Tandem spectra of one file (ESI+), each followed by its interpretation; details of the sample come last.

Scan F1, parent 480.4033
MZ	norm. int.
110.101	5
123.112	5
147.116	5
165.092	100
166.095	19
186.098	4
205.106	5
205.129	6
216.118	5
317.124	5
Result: Ion formula probably C29H54NO4+. A better scan would help confirm this. Estimated probability 0.78. Retention 5.7 min.
Annotated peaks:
165.092 = C10H13O2+

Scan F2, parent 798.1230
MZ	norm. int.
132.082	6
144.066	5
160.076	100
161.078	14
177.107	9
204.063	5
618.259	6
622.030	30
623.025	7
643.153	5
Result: Low-mass fragments fit 144.066 C6H10NO3+, 132.082 C9H10N+. No confident formula. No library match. Retention 0.6 min.

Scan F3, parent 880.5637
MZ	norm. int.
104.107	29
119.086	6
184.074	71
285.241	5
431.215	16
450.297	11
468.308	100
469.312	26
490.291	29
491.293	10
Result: Low-mass fragments fit 119.086 C9H11+, 104.107 C5H14NO+. No confident formula. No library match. Retention 3.0 min.

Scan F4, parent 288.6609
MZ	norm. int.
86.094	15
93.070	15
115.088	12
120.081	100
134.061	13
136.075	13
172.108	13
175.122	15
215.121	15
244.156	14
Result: No confident formula. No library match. Retention 1.7 min.

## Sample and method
Source: Mus musculus
Acquired on: impact
Study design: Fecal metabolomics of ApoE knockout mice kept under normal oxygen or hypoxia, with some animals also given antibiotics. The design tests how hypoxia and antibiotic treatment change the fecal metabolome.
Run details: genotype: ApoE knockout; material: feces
Title: ApoE-Knockout Mice Hypoxia Antibiotics
